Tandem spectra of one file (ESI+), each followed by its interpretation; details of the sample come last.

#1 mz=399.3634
105.069 11 C8H9+
149.129 9
159.113 33
161.131 22 C12H17+
173.125 14
177.124 12
187.146 8 C14H19+
199.148 14 C15H19+
201.165 9 C15H21+
213.169 9
219.177 7
227.177 8 C17H23+
278.081 8
339.302 8 C25H39+
367.997 17
378.006 8
381.353 100 C28H45+
382.352 23
383.359 8
397.279 9
397.344 43
399.363 96 C28H47O+ (precursor)
ID: Best ion formula, uncertain: C28H47O+. Class: Steroids and steroid derivatives. Confidence 0.86. Retention time: 350 s.
Candidates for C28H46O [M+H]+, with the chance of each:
- episterol, C=C(CCC(C)C1CCC2C3=CCC4CC(O)CCC4(C)C3CCC21C)C(C)C 0.25
- fecosterol, C=C(CCC(C)C1CCC2C3=C(CCC21C)C1(C)CCC(O)CC1CC3)C(C)C 0.11
- CC(C)C(C)CCC(C)C1CC=C2C3=CCC4CC(O)CCC4(C)C3CCC21C 0.08
- something else 0.56

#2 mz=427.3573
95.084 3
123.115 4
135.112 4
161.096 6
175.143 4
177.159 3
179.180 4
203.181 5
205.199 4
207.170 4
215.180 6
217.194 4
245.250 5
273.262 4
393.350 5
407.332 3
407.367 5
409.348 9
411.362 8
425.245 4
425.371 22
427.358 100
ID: The ion is C29H47O2+. Retention time: 350 s.

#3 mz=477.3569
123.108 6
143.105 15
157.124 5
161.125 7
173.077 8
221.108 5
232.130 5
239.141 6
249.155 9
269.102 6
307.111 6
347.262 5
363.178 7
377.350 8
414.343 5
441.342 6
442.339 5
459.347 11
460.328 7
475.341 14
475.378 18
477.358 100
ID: Best ion formula, uncertain: C29H49O5+. A better scan would help confirm this. Retention time: 351 s.

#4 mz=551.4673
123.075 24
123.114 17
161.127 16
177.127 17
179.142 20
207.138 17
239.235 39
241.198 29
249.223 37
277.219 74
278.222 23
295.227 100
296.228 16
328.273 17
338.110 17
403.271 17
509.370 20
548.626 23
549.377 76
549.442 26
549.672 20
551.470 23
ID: Best ion formula, uncertain: C34H63O5+. Retention time: 352 s.

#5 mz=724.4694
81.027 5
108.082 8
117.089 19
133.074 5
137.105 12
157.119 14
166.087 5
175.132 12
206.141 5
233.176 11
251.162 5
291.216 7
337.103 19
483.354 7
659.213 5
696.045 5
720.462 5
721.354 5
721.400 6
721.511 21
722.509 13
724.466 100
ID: Low-mass fragments fit 108.082 C7H10N+. Retention time: 353 s.

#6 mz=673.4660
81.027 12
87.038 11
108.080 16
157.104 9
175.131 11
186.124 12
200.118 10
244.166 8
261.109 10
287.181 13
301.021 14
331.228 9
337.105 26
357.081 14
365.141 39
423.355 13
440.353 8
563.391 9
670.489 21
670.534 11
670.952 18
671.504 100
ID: Best ion formula, uncertain: C40H65O8+. Much of the strong signal is not assigned to this ion. Retention time: 353 s.

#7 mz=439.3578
121.100 1 C9H13+
135.081 1 C9H11O+
137.127 1
145.103 1
147.116 1 C11H15+
149.131 1 C11H17+
153.091 1 C9H13O2+
175.144 2
187.147 1 C14H19+
191.175 1
205.158 1 C14H21O+
219.176 1 C15H23O+
233.149 1
261.216 1
283.205 1 C20H27O+
329.244 1 C22H33O2+
421.346 2 C30H45O+
422.353 1
423.367 1
424.372 1
437.354 1
439.358 100
ID: Best ion formula, uncertain: C30H47O2+. Confidence 0.74. Retention time: 353 s.
Candidates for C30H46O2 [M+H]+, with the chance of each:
- Cornusalterin L, CC(C)=CC1CC(C2CCC3(C)C4=CCC5C(C)(C)C(=O)CCC5(C)C4CCC23C)CO1 0.16
- CC12CCC3C(C)(C)C(=O)CCC3(C)C1CCC1=C(CCC3C(C)(C)C(=O)CCC13C)C2 0.05
- CC1(C)C=C2C3CC(=O)C4C5(C)CCC(=O)C(C)(C)C5CCC4(C)C3(C)CCC2(C)CC1 0.04
- something else 0.75

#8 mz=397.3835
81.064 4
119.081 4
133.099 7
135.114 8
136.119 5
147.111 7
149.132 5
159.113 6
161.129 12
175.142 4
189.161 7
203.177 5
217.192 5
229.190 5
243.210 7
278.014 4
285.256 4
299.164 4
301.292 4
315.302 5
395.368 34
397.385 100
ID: Best ion formula, uncertain: C29H49+. Retention time: 358 s.

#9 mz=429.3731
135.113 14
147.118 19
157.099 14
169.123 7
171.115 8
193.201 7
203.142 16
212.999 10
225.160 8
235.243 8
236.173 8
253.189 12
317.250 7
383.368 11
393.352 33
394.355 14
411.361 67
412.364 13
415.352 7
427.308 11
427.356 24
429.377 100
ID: Mass differences fit H2O to 411.361, 2 H2O to 393.352, CH2O2 to 383.368. Formula candidates: C29H49O2+, score 0.91. If C29H49O2+: peaks explained: 415.352 C28H47O2+, 411.361 C29H47O+, 393.352 C29H45+, 383.368 C28H47+, 235.243 C17H31+, 203.142 C14H19O+, 171.115 C13H15+. Retention time: 358 s.

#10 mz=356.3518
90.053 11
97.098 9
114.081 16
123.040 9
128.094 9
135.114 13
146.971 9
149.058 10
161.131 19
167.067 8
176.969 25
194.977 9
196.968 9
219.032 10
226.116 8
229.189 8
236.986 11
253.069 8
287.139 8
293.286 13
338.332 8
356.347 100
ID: Best ion formula, uncertain: C22H46NO2+. Retention time: 358 s.

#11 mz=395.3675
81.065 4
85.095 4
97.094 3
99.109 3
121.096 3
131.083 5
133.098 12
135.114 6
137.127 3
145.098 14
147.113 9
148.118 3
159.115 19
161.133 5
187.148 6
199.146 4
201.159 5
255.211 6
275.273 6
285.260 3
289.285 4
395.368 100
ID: The ion is C29H47+. A better scan would help confirm this. Retention time: 359 s.

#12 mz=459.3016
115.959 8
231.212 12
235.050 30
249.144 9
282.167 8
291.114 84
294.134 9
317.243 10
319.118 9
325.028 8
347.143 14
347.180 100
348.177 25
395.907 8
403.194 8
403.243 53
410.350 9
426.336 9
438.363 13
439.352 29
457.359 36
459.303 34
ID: Best ion formula, uncertain: C30H39N2O2+. A better scan would help confirm this. Much of the strong signal is not assigned to this ion. Retention time: 359 s.

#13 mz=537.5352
151.072 3
165.167 3
225.126 3
249.118 3
254.253 3
260.234 3
281.293 33 C18H37N2+
282.105 4
282.280 100 C18H36NO+
283.282 41
284.282 5
299.306 75 C18H39N2O+
300.308 19
301.311 4
310.328 3
489.809 3
507.257 3
517.481 4
534.385 15
535.349 4
535.398 11
537.536 98 C34H69N2O2+ (precursor)
ID: Tentatively N-[2-(hexadecanoylamino)ethyl]hexadecanamide, CCCCCCCCCCCCCCCC(=O)NCCNC(=O)CCCCCCCCCCCCCCC or a related isomer (C34H68N2O2, [M+H]+). Class: Fatty Acyls. A better scan would help confirm this. Confidence 0.63. Retention time: 361 s.
Candidates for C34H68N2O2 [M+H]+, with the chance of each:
- N-[2-(hexadecanoylamino)ethyl]hexadecanamide, CCCCCCCCCCCCCCCC(=O)NCCNC(=O)CCCCCCCCCCCCCCC 0.63
- something else 0.37

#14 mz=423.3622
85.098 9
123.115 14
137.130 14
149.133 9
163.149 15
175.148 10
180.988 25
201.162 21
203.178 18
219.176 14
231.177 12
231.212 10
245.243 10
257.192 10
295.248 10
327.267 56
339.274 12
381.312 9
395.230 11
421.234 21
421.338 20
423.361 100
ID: Best ion formula, uncertain: C30H47O+. Retention time: 361 s.

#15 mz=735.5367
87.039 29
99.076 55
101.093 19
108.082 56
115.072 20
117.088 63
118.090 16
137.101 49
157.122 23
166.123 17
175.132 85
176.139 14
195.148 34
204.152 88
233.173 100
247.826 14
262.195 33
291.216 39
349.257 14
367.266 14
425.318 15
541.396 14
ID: Low-mass fragments fit 166.123 C10H16NO+, 108.082 C7H10N+. Retention time: 364 s.

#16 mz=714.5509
224.176 9
245.225 22 C18H29+
250.254 21 C17H32N+
262.254 100 C18H32N+
263.258 18
272.259 13 C16H34NO2+
280.262 18 C18H34NO+
427.316 10
457.818 9
504.477 22 C33H62NO2+
516.426 12 C29H58NO6+
516.478 69 C34H62NO2+
517.475 20
534.486 80 C34H64NO3+
534.564 9 C36H72NO+
535.499 50
552.494 9 C34H66NO4+
696.542 76 C40H74NO8+
697.548 42
711.427 9
711.540 59
712.537 33
ID: A weak lead: HexCer 34:2;O3, C40H75NO9, [M+H]+. Confidence 0.55. Retention time: 365 s.

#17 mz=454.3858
97.061 6
123.096 4
125.061 4
154.127 6
180.143 5
187.177 5
196.092 6
196.112 5
199.225 4
294.029 4
364.361 5
392.352 4 C25H46NO2+
397.358 8
407.366 5
434.358 6
436.380 100 C27H50NO3+
437.300 4
437.342 8
437.383 41
439.314 5
451.358 9
454.390 67
ID: Best ion formula, uncertain: C27H52NO4+. A better scan would help confirm this. Confidence 0.79. Retention time: 366 s.

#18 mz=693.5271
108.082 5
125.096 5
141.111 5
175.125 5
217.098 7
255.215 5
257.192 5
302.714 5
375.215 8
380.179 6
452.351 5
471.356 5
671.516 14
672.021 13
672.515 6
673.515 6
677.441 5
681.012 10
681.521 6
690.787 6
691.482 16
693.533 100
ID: Mass differences fit HF to 673.515. Retention time: 366 s.

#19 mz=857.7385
99.075 5
161.097 3
195.127 4
243.123 3
401.144 3
411.372 7
429.374 100 C29H49O2+
430.380 32
431.390 8 C29H51O2+
503.321 3
519.405 3
524.838 4
553.340 5
553.501 3
560.346 3
642.947 3
772.542 3
853.581 8
853.639 6
854.516 3
854.606 10
855.621 12
ID: Best ion formula, uncertain: C58H97O4+. A better scan would help confirm this. Confidence 0.81. Retention time: 368 s.

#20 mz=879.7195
169.121 6
195.155 6
224.189 7
259.040 6
349.273 5
429.386 7
449.295 6
451.353 100
452.365 31
453.356 10
469.368 42 C31H49O3+
470.366 31
720.899 8
795.509 6
822.900 7
875.553 6
875.678 15
876.628 9
876.680 12
877.581 12
877.668 17
879.718 13 C58H96NaO4+ (precursor)
ID: Best ion formula, uncertain: C58H96NaO4+. A better scan would help confirm this. Confidence 0.87. Retention time: 368 s.

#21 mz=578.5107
133.102 16 C10H13+
195.137 27 C12H19O2+
231.212 18 C17H27+
243.215 24
260.237 75 C18H30N+
261.111 22
261.241 18
265.252 34 C18H33O+
277.217 29 C18H29O2+
295.224 21 C18H31O3+
300.289 20 C18H38NO2+
337.108 49
338.110 28
365.135 18
396.348 52 C24H46NO3+
542.492 41 C36H64NO2+
560.503 100 C36H66NO3+
561.509 29
562.513 16
563.522 19
575.422 79
576.420 44
ID: Best ion formula, uncertain: C36H68NO4+. A better scan would help confirm this. Confidence 0.76. Retention time: 369 s.

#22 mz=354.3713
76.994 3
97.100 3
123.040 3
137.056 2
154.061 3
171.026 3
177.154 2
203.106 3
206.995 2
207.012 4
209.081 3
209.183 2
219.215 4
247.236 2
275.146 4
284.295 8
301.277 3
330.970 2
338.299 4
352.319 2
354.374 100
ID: Best ion formula, uncertain: C23H48NO+. A better scan would help confirm this. Retention time: 369 s.

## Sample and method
Organism: Homo sapiens
MS platform: maXis
Sample metadata: clinical group: healthy; material: skin
Study: DrugMetabolism
